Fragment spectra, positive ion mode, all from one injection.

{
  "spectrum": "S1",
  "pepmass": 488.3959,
  "data": [[57.0708, 54, "C4H9+"], [59.0501, 4], [62.8888, 3], [65.9766, 12], [65.9786, 20], [71.0863, 5, "C5H11+"], [80.9486, 37], [81.0707, 6, "C6H9+"], [83.0862, 4, "C6H11+"], [85.1016, 5, "C6H13+"], [89.0604, 6], [90.9773, 44], [91.0439, 3], [95.0862, 27, "C7H11+"], [96.9639, 14], [97.1021, 4], [107.0709, 4, "C4H11O3+"], [109.1018, 19, "C8H13+"], [123.1173, 5, "C9H15+"], [127.1121, 64, "C8H15O+"], [133.0866, 4], [145.0811, 3], [145.1227, 21, "C8H17O2+"], [158.9645, 43], [185.0788, 3], [201.1489, 4], [205.1805, 7, "C11H25O3+"], [215.1284, 15, "C11H19O4+"], [216.9231, 41], [226.9517, 27], [264.0266, 4], [285.2437, 4], [313.2740, 24], [327.2536, 100, "C19H35O4+"], [358.2845, 3], [453.3580, 9, "C27H49O5+ loss of H2O + NH3"]]
}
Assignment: Likely formula C27H50O6 ([M+NH4]+, ion C27H54NO6+). Likely class: Glycerolipids. The spectrum may be mixed. RT = 875 s CE 27.5.

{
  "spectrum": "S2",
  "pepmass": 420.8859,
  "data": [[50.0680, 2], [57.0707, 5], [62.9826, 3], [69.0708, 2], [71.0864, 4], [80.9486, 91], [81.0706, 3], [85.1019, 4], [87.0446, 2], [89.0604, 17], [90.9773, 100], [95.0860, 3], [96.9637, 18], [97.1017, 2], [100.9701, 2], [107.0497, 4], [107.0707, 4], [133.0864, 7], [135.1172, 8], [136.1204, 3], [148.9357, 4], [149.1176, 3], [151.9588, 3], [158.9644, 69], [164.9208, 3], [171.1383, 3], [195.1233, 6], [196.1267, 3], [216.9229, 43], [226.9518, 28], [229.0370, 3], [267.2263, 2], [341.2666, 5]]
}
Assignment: Likely inorganic or metal-containing ion. RT = 874 s CE 27.5.

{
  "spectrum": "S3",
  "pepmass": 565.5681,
  "data": [[57.0708, 7, "C4H9+"], [69.0707, 3], [71.0863, 7, "C5H11+"], [81.0705, 3], [83.0863, 3], [89.0604, 2], [95.0862, 6, "C7H11+"], [96.9632, 6], [97.1018, 3], [109.1016, 7, "C8H13+"], [123.1173, 3], [137.1331, 2], [281.2956, 22, "C18H37N2+"], [282.2796, 100, "C18H36NO+"], [299.3062, 25, "C18H39N2O+"], [309.3268, 26, "C20H41N2+"], [310.3109, 91, "C20H40NO+"], [327.3376, 19, "C20H43N2O+"], [371.1631, 3]]
}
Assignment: Likely N-[2-(hexadecanoylamino)ethyl]octadecanamide, CCCCCCCCCCCCCCCCCC(=O)NCCNC(=O)CCCCCCCCCCCCCCC or a close isomer (C36H72N2O2, [M+H]+). RT = 872 s CE 27.5.
Ranked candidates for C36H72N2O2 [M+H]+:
- N-[2-(hexadecanoylamino)ethyl]octadecanamide, CCCCCCCCCCCCCCCCCC(=O)NCCNC(=O)CCCCCCCCCCCCCCC: 0.72
- something else: 0.28

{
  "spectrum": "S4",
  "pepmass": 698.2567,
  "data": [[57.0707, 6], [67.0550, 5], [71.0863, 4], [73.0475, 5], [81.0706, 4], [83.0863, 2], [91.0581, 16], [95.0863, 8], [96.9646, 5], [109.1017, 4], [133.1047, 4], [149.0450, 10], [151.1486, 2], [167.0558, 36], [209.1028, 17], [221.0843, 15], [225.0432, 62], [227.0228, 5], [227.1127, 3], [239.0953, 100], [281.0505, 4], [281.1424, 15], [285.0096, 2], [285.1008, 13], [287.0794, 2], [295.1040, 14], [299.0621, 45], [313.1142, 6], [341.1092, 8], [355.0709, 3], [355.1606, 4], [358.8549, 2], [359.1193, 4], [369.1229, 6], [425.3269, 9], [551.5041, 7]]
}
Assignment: Likely siloxane background ion. RT = 874 s CE 27.5.

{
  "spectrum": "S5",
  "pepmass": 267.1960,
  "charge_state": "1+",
  "data": [[57.0708, 14, "C4H9+"], [69.0707, 14, "C5H9+"], [71.0862, 8, "C5H11+"], [81.0706, 19, "C6H9+"], [83.0862, 12, "C6H11+"], [85.1019, 9, "C6H13+"], [89.0604, 9], [93.0705, 10, "C7H9+"], [95.0862, 18, "C7H11+"], [96.9643, 9], [98.9848, 100], [99.0810, 9, "C6H11O+"], [107.0860, 7, "C8H11+"], [109.0654, 9, "C7H9O+"], [109.1018, 18, "C8H13+"], [119.0859, 10, "C9H11+"], [121.1018, 13, "C9H13+"], [123.0810, 8, "C8H11O+"], [133.1015, 17, "C10H13+"], [135.1173, 12, "C10H15+"], [137.0600, 11, "C8H9O2+"], [137.0965, 8, "C9H13O+"], [139.1120, 9, "C9H15O+"], [147.1172, 17, "C11H15+"], [159.0420, 31], [161.1330, 11, "C12H17+"], [163.1484, 12, "C12H19+"], [165.1279, 9, "C11H17O+"], [177.1641, 8, "C13H21+ loss of C3H6O3"], [189.1643, 18, "C14H21+ loss of C2H6O3"], [203.1798, 17, "C15H23+ loss of CH2O2 + H2O"], [213.1641, 16, "C16H21+ loss of 3 H2O"], [221.1904, 18, "C15H25O+ loss of CH2O2"], [231.1744, 18, "C16H23O+ loss of 2 H2O"], [249.1855, 44, "C16H25O2+ loss of H2O"], [267.1958, 20, "precursor"]]
}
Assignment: Composition C16H27O3+; not identified further. RT = 872 s CE 27.5.

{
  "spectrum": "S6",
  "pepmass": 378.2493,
  "data": [[52.0089, 3], [57.0709, 3], [62.0373, 3], [66.0767, 13], [66.0787, 11], [75.0905, 3], [80.9486, 3], [89.0603, 5, "C4H9O2+"], [90.9773, 3], [93.9332, 3], [96.9631, 9], [96.9659, 4], [102.8751, 3], [106.9513, 6], [129.0186, 91, "C5H5O4+"], [145.9104, 3], [147.0290, 3], [157.0136, 4], [164.9210, 10], [181.8779, 3], [185.0812, 100, "C9H13O4+"], [189.0759, 4], [245.1387, 24, "C12H21O5+ (*C(O)(CC(=O)OCCCC)C(=O)OCCCC)"], [259.1546, 6, "C13H23O5+"], [312.7830, 3]]
}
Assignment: [M+NH4]+ of C18H32O7, probably Tributyl citrate, CCCCOC(=O)CC(O)(CC(=O)OCCCC)C(=O)OCCCC. Likely class: Carboxylic acids and derivatives. RT = 869 s CE 27.5.
Ranked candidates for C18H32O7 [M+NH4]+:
- Tributyl citrate, CCCCOC(=O)CC(O)(CC(=O)OCCCC)C(=O)OCCCC: 0.71
- tris(2-methylpropyl) 2-hydroxypropane-1,2,3-tricarboxylate, CC(C)COC(=O)CC(O)(CC(=O)OCC(C)C)C(=O)OCC(C)C: 0.05
- dibutyl 2-(1-butylperoxyethenyl)-2-hydroxybutanedioate, C=C(OOCCCC)C(O)(CC(=O)OCCCC)C(=O)OCCCC: 0.03
- something else: 0.21

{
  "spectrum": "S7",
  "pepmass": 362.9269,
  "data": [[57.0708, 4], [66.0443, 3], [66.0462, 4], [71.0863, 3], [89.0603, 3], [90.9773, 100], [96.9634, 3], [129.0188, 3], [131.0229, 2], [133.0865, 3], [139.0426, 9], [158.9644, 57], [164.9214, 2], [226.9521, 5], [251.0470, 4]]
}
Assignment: Probably not a sample metabolite as such: salt cluster ion, C5H5O10Na6+. RT = 871 s CE 27.5.

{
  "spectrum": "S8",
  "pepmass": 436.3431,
  "data": [[57.0708, 18, "C4H9+"], [65.9429, 35], [71.0863, 24, "C5H11+"], [75.0596, 4], [89.0603, 8], [96.9224, 11], [96.9640, 16], [123.1174, 4, "C9H15+"], [149.0237, 100, "C8H5O3+"], [149.1176, 4, "C7H17O3+"], [164.9208, 33], [167.0342, 26, "C8H7O4+"], [191.0708, 12, "C11H11O3+"], [195.8574, 3], [208.8133, 4], [209.0812, 22, "C11H13O4+"], [232.9084, 41], [245.1002, 3], [273.1264, 4], [300.8963, 6]]
}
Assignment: Tentatively Diisononyl phthalate, CC(C)CCCCCCOC(=O)c1ccccc1C(=O)OCCCCCCC(C)C or a related isomer (C26H42O4, [M+NH4]+). Likely class: Benzene and substituted derivatives. RT = 871 s CE 27.5.
Ranked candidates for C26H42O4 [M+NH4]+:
- Diisononyl phthalate, CC(C)CCCCCCOC(=O)c1ccccc1C(=O)OCCCCCCC(C)C: 0.26
- 3-O-pentadecyl 1-O-propyl benzene-1,3-dicarboxylate, CCCCCCCCCCCCCCCOC(=O)c1cccc(C(=O)OCCC)c1: 0.03
- Dinonyl phthalate, CCCCCCCCCOC(=O)c1ccccc1C(=O)OCCCCCCCCC: 0.03
- Octyl decyl phthalate, CCCCCCCCCCOC(=O)c1ccccc1C(=O)OCCCCCCCC: 0.03
- something else: 0.65

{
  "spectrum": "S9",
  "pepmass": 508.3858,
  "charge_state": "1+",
  "data": [[57.0707, 10, "C4H9+"], [61.0656, 5, "C3H9O+"], [69.0707, 10, "C5H9+"], [71.0863, 5, "C5H11+"], [81.0709, 5, "C6H9+"], [82.9457, 4], [83.0861, 15, "C6H11+"], [89.0604, 46, "C4H9O2+"], [90.9771, 7], [93.0705, 8, "C7H9+"], [95.0861, 18, "C7H11+"], [96.9624, 8], [96.9655, 8], [97.0652, 4, "C6H9O+"], [97.1017, 6, "C7H13+"], [107.0705, 8, "C4H11O3+"], [107.0859, 21, "C8H11+"], [109.1017, 16, "C8H13+"], [121.1016, 22, "C9H13+"], [125.0965, 4, "C8H13O+"], [133.0862, 49, "C6H13O3+"], [135.0037, 5], [135.1171, 100, "C10H15+"], [149.1175, 7, "C7H17O3+"], [149.1328, 12, "C11H17+"], [151.0968, 12, "C6H15O4+"], [153.1279, 6, "C10H17O+"], [158.9644, 5], [161.8963, 4], [177.1128, 10, "C8H17O4+"], [191.1798, 24, "C14H23+"], [195.1231, 20, "C8H19O5+"], [209.1904, 5, "C14H25O+"], [239.1498, 20, "C10H23O6+"], [283.1760, 19, "C12H27O7+"], [372.1667, 13]]
}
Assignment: Likely formula C26H50O8 ([M+NH4]+, ion C26H54NO8+). RT = 875 s CE 27.5.

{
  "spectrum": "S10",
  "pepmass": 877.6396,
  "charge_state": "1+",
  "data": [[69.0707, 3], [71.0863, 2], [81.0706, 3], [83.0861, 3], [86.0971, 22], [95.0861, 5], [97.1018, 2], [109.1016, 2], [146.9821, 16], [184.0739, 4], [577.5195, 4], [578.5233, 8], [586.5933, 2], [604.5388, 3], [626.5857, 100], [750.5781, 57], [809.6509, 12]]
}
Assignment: Fragments with one fitting formula: 95.0861 C7H11+, 86.0971 C5H12N+. RT = 872 s CE 27.5.

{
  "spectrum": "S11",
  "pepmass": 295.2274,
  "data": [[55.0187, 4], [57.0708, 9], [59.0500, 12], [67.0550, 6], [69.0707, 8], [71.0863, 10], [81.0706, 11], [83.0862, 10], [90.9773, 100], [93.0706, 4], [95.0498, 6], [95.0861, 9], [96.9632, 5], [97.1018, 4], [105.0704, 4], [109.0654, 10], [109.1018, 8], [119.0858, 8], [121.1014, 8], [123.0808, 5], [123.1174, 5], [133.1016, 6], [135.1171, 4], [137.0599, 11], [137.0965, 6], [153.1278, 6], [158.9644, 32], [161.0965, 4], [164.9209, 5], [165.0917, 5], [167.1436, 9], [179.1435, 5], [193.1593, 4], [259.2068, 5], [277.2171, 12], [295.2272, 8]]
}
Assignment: Likely formula C18H30O3 ([M+H]+, ion C18H31O3+). Some main peaks are unassigned, so the spectrum may be mixed. The spectrum may be mixed. RT = 875 s CE 27.5.

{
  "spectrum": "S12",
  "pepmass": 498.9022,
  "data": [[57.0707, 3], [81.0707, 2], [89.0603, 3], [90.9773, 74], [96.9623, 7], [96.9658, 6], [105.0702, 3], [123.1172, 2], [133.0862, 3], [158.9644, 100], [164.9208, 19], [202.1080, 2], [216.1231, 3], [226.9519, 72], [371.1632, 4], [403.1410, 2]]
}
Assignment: Likely inorganic or metal-containing ion. RT = 869 s CE 27.5.

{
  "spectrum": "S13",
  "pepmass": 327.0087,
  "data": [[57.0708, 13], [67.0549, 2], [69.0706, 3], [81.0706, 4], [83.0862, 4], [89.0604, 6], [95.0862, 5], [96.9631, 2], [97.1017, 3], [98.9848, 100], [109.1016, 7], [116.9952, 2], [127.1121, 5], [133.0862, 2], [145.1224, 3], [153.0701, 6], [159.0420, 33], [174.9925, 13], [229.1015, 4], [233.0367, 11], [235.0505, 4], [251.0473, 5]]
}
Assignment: Tentative composition C9H19Cl3O4P+. The spectrum may be mixed. RT = 871 s CE 27.5.

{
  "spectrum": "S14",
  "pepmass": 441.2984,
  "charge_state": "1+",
  "data": [[57.0708, 7, "C4H9+"], [64.9072, 3], [69.0706, 5, "C5H9+"], [81.0707, 4, "C6H9+"], [83.0862, 13, "C6H11+"], [85.1019, 4, "C6H13+"], [89.0603, 4], [95.0863, 7, "C7H11+"], [96.9638, 12], [97.1019, 5, "C7H13+"], [102.0917, 5], [119.0861, 6, "C9H11+"], [120.9879, 4], [129.0550, 3, "C6H9O3+"], [133.0862, 4], [213.0160, 4], [315.1577, 15, "C17H24NaO4+"], [352.1653, 4], [441.2985, 100, "precursor"]]
}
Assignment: Tentatively Diisononyl phthalate, CC(C)CCCCCCOC(=O)c1ccccc1C(=O)OCCCCCCC(C)C or a related isomer (C26H42O4, [M+Na]+). RT = 872 s CE 27.5.
Ranked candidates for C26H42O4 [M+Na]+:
- Diisononyl phthalate, CC(C)CCCCCCOC(=O)c1ccccc1C(=O)OCCCCCCC(C)C: 0.62
- something else: 0.38

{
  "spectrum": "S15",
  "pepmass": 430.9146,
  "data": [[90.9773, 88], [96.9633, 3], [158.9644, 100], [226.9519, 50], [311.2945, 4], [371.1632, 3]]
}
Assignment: Probably not a sample metabolite as such: salt cluster ion, C6H6O12Na7+. RT = 868 s CE 27.5.

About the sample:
Organism: Homo sapiens
Acquired on: Thermo Q Exactive Orbitrap
Study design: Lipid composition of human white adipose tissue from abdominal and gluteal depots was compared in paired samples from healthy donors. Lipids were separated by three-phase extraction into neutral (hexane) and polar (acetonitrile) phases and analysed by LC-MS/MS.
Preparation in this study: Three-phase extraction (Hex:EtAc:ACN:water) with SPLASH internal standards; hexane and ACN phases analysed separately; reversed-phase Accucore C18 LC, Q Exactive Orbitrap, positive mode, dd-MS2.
Clinical group: healthy
Extract: acetonitrile phase (polar lipids)
Material: adipose tissue
Sample metadata: sample source: Abdominal WAT
Study: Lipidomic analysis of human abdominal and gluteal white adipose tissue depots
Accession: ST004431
